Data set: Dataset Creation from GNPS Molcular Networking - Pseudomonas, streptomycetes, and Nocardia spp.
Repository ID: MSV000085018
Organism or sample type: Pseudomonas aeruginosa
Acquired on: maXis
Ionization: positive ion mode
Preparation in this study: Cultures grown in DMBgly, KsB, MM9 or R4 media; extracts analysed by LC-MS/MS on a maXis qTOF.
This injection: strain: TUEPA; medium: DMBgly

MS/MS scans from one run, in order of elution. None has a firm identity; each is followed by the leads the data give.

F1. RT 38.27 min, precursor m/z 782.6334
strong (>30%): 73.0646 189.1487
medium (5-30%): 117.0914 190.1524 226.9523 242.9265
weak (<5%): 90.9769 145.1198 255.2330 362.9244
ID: By mass alone: 117.0914 C6H13O2+, 73.0646 C4H9O+.

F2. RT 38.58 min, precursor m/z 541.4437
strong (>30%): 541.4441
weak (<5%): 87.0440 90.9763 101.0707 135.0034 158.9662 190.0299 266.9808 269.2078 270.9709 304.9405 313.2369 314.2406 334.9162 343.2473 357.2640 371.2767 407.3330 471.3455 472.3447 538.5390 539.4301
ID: By mass alone: 101.0707 C4H9N2O+, 87.0440 C4H7O2+.

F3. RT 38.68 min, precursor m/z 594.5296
strong (>30%): 85.1017 [C6H13+] 89.0601
medium (5-30%): 57.0701 [C4H9+] 71.0851 [C5H11+] 73.0644 [C4H9O+] 90.9755 99.1170 [C7H15+] 113.1332 [C8H17+] 117.0913 [C6H13O2+] 133.0864 226.9515 242.9252 243.2324 [C15H31O2+] 252.9707 283.1763 [C12H27O7+] 285.0094 313.1441 351.2554 369.2047 425.2679 435.3274 457.3249
ID: C33H72NO7+; most likely C33H68O7 as [M+NH4]+. No structure assigned.
Chance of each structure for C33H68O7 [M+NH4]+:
- CCCCCCCCCCCCCOCCOCCOCCOCCOCCOCCOCCCCCCCC 0.20
- CCCCCCCCCCCCCCCCOCCOCCOCCOCCOCCOCCOCCCCC 0.15
- CCCCCCCCCCCCCCCOCCOCCOCCOCCOCCOCCOCCCCCC 0.04
- not listed 0.61

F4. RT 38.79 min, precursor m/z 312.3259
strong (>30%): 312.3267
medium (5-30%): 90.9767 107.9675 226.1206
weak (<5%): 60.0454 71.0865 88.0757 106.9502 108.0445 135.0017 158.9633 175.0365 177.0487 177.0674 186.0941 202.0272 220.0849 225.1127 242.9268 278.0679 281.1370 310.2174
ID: The ion is C20H42NO+. This scan alone may not settle the call.

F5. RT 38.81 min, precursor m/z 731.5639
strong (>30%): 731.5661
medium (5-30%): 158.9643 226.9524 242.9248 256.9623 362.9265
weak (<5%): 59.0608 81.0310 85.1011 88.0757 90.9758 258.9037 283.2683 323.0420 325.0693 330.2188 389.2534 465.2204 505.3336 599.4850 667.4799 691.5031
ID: By mass alone: 88.0757 C4H10NO+, 85.1011 C6H13+, 59.0608 C2H7N2+.

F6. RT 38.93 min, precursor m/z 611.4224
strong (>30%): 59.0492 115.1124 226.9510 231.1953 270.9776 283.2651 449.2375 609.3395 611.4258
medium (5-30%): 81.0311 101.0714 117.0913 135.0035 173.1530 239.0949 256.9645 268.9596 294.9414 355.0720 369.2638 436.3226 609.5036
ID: By mass alone: 117.0913 C6H13O2+, 115.1124 C7H15O+, 101.0714 C4H9N2O+, 59.0492 C3H7O+.

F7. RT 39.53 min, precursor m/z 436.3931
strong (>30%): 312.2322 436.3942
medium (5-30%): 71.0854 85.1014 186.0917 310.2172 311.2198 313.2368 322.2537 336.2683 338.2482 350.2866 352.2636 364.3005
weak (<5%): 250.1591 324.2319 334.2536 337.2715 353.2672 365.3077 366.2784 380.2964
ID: By mass alone: 85.1014 C6H13+, 71.0854 C5H11+.

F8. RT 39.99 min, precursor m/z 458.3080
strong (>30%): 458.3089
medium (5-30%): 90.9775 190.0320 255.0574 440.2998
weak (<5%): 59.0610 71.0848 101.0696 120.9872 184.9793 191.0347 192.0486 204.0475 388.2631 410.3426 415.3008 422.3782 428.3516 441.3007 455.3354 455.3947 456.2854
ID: Losses from the precursor: H2O to 440.2998. By mass alone: 59.0610 C2H7N2+.
